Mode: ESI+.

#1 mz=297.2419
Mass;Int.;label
279.232;100;C18H31O2+ loss of H2O
139.111;20;C9H15O+
251.238;19;C17H31O+ loss of CH2O2
280.237;13;
95.085;13;C7H11+
261.220;13;C18H29O+ loss of 2 H2O
93.071;10;
109.098;9;
121.100;8;
123.118;7;
Interpretation: Ion C18H33O3+, likely [M+H]+ of C18H32O3; structure open. It comes off at 380 s.

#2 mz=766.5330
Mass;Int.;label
766.532;100;C39H76NO13+ precursor
133.086;35;
89.059;16;C4H9O2+
763.433;14;
247.205;12;C17H27O+
763.507;12;
291.232;12;C19H31O2+
193.121;11;C12H17O2+
397.274;10;C26H37O3+
165.089;10;
Interpretation: Tentatively CCCCCCCCCc1ccc(OCCOCCOCCOCCOCCOCCOCCOCCOCCOCCOCCOCCO)cc1 (C39H72O13, [M+NH4]+). It comes off at 381 s.
Possible structures for C39H72O13 [M+NH4]+ (probability): CCCCCCCCCc1ccc(OCCOCCOCCOCCOCCOCCOCCOCCOCCOCCOCCOCCO)cc1, p=0.68 | other, p=0.32

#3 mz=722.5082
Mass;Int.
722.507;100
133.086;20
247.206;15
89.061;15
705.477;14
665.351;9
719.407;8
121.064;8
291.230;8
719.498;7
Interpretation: Tentative composition C37H72NO12+. It comes off at 381 s.

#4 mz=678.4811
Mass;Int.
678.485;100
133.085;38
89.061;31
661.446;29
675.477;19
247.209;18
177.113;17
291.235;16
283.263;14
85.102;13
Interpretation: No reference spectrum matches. Formula: undetermined. It comes off at 382 s.

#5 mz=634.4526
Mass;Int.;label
634.453;100;C33H64NO10+ precursor
617.427;19;C33H61O10+ loss of NH3
133.085;17;
89.060;12;C4H9O2+
247.205;12;C17H27O+
291.229;11;
177.111;9;
557.323;7;
618.430;7;
147.081;6;C10H11O+
Interpretation: Tentatively Nonoxynol-9, CCCCCCCCCc1ccc(OCCOCCOCCOCCOCCOCCOCCOCCOCCO)cc1 (C33H60O10, [M+NH4]+). It comes off at 382 s.
Possible structures for C33H60O10 [M+NH4]+ (probability): Nonoxynol-9, CCCCCCCCCc1ccc(OCCOCCOCCOCCOCCOCCOCCOCCOCCO)cc1, p=0.66 | CCC(C)CC(C)(CC)c1ccc(OCCOCCOCCOCCOCCOCCOCCOCCOCCO)cc1, p=0.05 | CCC(C)CCC(CC)c1ccc(OCCOCCOCCOCCOCCOCCOCCOCCOCCO)cc1, p=0.05 | CCCCCCC(C)(C)c1ccc(OCCOCCOCCOCCOCCOCCOCCOCCOCCO)cc1, p=0.03 | other, p=0.21

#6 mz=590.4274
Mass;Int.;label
590.426;100;C31H60NO9+ precursor
573.400;44;C31H57O9+ loss of NH3
89.060;33;
291.232;29;C19H31O2+
247.204;25;C17H27O+
133.086;24;
121.065;21;C8H9O+
147.079;16;C10H11O+
574.409;13;
85.101;10;C6H13+
Interpretation: Tentatively CCCCCCCCCc1ccc(OCCOCCOCCOCCOCCOCCOCCOCCO)cc1 or a related isomer (C31H56O9, [M+NH4]+). It comes off at 383 s.
Possible structures for C31H56O9 [M+NH4]+ (probability): CCCCCCC(C)(C)c1ccc(OCCOCCOCCOCCOCCOCCOCCOCCO)cc1, p=0.19 | CCCCCCCCCc1ccc(OCCOCCOCCOCCOCCOCCOCCOCCO)cc1, p=0.18 | other, p=0.63

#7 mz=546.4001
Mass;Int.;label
546.401;100;C29H56NO8+ precursor
529.371;83;C29H53O8+ loss of NH3
133.086;48;
89.060;40;
291.231;40;C19H31O2+
247.208;34;
231.211;26;C17H27+
530.372;24;
121.066;20;
471.299;17;
Interpretation: Tentatively CCCCCCCCCc1ccc(OCCOCCOCCOCCOCCOCCOCCO)cc1 or a related isomer (C29H52O8, [M+NH4]+). It comes off at 383 s.
Possible structures for C29H52O8 [M+NH4]+ (probability): CCCCCCC(C)(C)c1ccc(OCCOCCOCCOCCOCCOCCOCCO)cc1, p=0.21 | CCCCCCCCCc1ccc(OCCOCCOCCOCCOCCOCCOCCO)cc1, p=0.12 | other, p=0.67

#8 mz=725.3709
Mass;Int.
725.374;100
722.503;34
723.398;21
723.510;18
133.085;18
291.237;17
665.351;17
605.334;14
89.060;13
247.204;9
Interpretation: Tentative composition C35H58NaO14+. This scan alone may not settle the call. It comes off at 383 s.

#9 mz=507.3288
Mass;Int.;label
507.329;100;C27H48NaO7+ precursor
227.200;18;C14H27O2+
505.345;4;
421.219;3;C21H34NaO7+ loss of C6H14
505.284;3;
496.822;3;
504.308;3;
127.150;2;
171.059;2;
177.111;2;
Interpretation: Ion C27H48NaO7+, likely [M+Na]+ of C27H48O7; structure open. Class: Benzene and substituted derivatives. This scan alone may not settle the call. It comes off at 384 s.
Possible structures for C27H48O7 [M+Na]+ (probability): CCCCCCC(C)(C)c1ccc(OCCOCCOCCOCCOCCOCCO)cc1, p=0.39 | CCC(C)CCC(CC)c1ccc(OCCOCCOCCOCCOCCOCCO)cc1, p=0.03 | CCC(C)(C)CC(C)(C)c1ccc(OCCOCCOCCOCCOCCOCCO)cc1 (in silico), p=0.03 | other, p=0.55

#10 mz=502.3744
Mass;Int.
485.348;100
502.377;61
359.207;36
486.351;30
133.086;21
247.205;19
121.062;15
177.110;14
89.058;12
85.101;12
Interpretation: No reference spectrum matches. Formula: undetermined. Precursor loses NH3 to 485.348. Small ions: 85.101 C6H13+. It comes off at 385 s.

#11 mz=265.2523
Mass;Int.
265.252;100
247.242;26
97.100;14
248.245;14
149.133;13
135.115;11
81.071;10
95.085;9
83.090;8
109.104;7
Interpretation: The ion is C18H33O+. This scan alone may not settle the call. It comes off at 387 s.

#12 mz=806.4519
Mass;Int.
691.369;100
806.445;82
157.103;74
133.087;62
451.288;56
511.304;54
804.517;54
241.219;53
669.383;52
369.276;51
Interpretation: Tentative composition C39H68NO16+. This scan alone may not settle the call. It comes off at 390 s.

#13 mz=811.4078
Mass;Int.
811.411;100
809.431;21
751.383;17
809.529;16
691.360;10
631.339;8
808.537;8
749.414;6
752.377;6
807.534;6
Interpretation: Tentative composition C41H63O16+. This scan alone may not settle the call. It comes off at 390 s.

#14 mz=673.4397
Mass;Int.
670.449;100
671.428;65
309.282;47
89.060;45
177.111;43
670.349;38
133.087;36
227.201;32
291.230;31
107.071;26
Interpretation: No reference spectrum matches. Formula: undetermined. Small ions: 89.060 C4H9O2+. It comes off at 390 s.

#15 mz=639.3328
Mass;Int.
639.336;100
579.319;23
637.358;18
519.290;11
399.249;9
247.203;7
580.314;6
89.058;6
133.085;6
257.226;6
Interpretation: Tentative composition C31H52NaO12+. This scan alone may not settle the call. It comes off at 391 s.

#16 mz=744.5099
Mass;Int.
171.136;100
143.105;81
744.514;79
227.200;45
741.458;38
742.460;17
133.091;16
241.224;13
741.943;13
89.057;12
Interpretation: Tentative composition C36H74NO14+. It comes off at 391 s.

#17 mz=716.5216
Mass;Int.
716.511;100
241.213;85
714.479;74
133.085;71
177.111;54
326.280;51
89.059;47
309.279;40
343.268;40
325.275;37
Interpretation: Tentative composition C36H75O13+. The selected precursor is its M+1 isotope peak. It comes off at 393 s.

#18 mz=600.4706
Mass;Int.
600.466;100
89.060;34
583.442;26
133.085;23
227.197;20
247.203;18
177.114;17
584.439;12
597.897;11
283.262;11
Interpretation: Tentative composition C30H66NO10+. It comes off at 393 s.

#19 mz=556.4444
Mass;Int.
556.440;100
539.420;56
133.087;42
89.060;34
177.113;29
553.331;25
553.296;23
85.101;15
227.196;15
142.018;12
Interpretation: The ion is C28H62NO9+. This scan alone may not settle the call. It comes off at 394 s.

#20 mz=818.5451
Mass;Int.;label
227.199;100;C14H27O2+
818.554;31;C39H80NO16+ precursor
253.216;10;C16H29O2+
199.174;9;
228.202;8;
816.558;8;
133.084;7;
523.298;6;
455.314;6;
643.346;6;
Interpretation: Ion C39H80NO16+, likely [M+NH4]+ of C39H76O16; structure open. This scan alone may not settle the call. It comes off at 394 s.
Possible structures for C39H76O16 [M+NH4]+ (probability): CCCCCCCCCCCC(=O)OCCOCCOCCOCCOCCOCCOCCOCCOCCOCCOCCOCCOCC(=O)OC, p=0.30 | CCCCCCCCCCCC(=O)OCCOCCOCCOCCOCCOCCOCCOCCOCCOCCOCCOCCOCCC(=O)O, p=0.18 | other, p=0.52

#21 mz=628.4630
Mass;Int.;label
241.214;100;C15H29O2+
628.457;39;C31H66NO11+ precursor
89.060;37;C4H9O2+
227.201;26;C14H27O2+
242.219;24;
133.086;21;
102.067;17;
626.455;16;
625.043;14;
611.428;13;
Interpretation: Tentative composition C31H66NO11+. The call may need more than this one scan. It comes off at 395 s.

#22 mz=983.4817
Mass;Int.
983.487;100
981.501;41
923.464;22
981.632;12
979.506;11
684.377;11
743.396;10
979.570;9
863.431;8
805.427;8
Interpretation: Tentative composition C47H76NaO20+. This scan alone may not settle the call. It comes off at 395 s.

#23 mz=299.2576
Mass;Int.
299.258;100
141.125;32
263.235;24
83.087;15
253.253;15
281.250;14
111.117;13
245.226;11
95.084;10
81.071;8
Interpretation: The ion is C18H35O3+. This scan alone may not settle the call. It comes off at 396 s.

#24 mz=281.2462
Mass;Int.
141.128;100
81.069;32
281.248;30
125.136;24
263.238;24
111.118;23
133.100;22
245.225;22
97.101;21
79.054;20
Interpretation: Tentative composition C18H33O2+. This scan alone may not settle the call. It comes off at 398 s.

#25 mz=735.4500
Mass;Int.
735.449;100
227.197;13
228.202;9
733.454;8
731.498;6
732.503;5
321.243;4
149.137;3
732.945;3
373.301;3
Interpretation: Tentative composition C35H68NaO14+. Another ion of the same compound would help confirm this. It comes off at 399 s.

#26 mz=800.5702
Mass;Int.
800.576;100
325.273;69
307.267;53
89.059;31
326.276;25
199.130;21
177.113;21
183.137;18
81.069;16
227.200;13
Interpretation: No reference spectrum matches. Formula: undetermined. Small ions: 89.059 C4H9O2+, 81.069 C6H9+. It comes off at 399 s.

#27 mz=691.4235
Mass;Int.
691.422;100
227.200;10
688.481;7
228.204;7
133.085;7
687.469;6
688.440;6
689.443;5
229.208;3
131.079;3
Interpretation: Tentative composition C33H64NaO13+. Another ion of the same compound would help confirm this. It comes off at 400 s.

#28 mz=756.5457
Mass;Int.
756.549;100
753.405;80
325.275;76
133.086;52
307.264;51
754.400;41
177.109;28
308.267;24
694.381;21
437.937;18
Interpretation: Tentative composition C38H78NO13+. It comes off at 400 s.

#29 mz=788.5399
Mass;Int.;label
227.201;100;C14H27O2+
788.537;84;C38H78NO15+ precursor
87.045;37;
228.206;22;
785.509;12;
729.396;9;
786.513;8;
81.068;7;
213.169;7;
489.313;6;
Interpretation: Tentatively CCCCCCCCCCCC(=O)OCCOCCOCCOCCOCCOCCOCCOCCOCCOCCOCCOCCOC(C)=O or a related isomer (C38H74O15, [M+NH4]+). Class: Fatty Acyls. This scan alone may not settle the call. It comes off at 401 s.
Possible structures for C38H74O15 [M+NH4]+ (probability): CCCCCCCCCCCC(=O)OCCOCCOCCOCCOCCOCCOCCOCCOCCOCCOCCOCCOC(C)=O, p=0.63 | CCCCCCCCCCCC(=O)OCCOCCOCCOCCOCCOCCOCCOCCOCCOCCOCCOCCC(=O)OC, p=0.03 | other, p=0.34

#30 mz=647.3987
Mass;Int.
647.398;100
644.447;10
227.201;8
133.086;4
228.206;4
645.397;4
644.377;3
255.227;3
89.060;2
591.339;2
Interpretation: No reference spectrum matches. Formula: undetermined. Small ions: 89.060 C4H9O2+. It comes off at 401 s.

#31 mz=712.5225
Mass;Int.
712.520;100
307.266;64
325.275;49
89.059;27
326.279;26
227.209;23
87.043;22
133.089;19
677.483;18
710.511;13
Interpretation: Tentative composition C36H74NO12+. This scan alone may not settle the call. It comes off at 401 s.

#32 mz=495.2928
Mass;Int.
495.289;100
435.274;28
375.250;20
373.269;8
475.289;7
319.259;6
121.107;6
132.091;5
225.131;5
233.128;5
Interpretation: Tentative composition C25H44NaO8+. This scan alone may not settle the call. It comes off at 401 s.

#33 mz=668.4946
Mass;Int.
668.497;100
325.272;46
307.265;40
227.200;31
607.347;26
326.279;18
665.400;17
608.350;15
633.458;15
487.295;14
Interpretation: Tentative composition C34H70NO11+. The call may need more than this one scan. It comes off at 402 s.

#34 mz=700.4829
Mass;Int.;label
700.484;100;C34H70NO13+ precursor
227.201;90;C14H27O2+
87.044;27;C4H7O2+
89.061;16;
228.204;16;
697.373;11;
221.137;7;C10H21O5+
698.362;6;
177.110;5;
329.953;4;
Interpretation: Tentatively CCCCCCCCCCCC(=O)OCCOCCOCCOCCOCCOCCOCCOCCOCCOCCOC(C)=O or a related isomer (C34H66O13, [M+NH4]+). This scan alone may not settle the call. It comes off at 403 s.
Possible structures for C34H66O13 [M+NH4]+ (probability): CCCCCCCCCCCC(=O)OCCOCCOCCOCCOCCOCCOCCOCCOCCOCCOC(C)=O, p=0.69 | CCCCCCCCCCCC(=O)OCCOCCOCCOCCOCCOCCOCCOCCOCCOCCC(=O)OC, p=0.03 | other, p=0.28

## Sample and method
Organism: Homo sapiens
Instrument: maXis
Study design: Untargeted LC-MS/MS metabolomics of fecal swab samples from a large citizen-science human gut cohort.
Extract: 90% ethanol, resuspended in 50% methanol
Clinical group: healthy
Material: feces
Project: AmericanGut3K dataset
